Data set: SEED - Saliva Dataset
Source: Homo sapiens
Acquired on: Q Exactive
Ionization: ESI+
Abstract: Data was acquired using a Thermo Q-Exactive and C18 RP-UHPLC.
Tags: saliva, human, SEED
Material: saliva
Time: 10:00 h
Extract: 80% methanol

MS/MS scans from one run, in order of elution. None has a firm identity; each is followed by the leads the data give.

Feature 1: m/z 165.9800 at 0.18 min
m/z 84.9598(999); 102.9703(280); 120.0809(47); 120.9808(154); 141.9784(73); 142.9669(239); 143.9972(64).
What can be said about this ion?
Likely inorganic or metal-containing ion.

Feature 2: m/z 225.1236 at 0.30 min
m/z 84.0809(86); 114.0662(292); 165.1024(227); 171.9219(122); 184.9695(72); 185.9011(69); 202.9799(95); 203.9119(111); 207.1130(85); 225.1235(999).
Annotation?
Ion formula probably C11H17N2O3+. This scan alone may not settle the call.

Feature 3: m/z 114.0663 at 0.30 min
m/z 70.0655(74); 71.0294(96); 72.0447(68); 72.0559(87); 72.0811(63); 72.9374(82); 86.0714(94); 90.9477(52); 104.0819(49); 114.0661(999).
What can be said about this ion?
Ion formula probably C4H8N3O+.
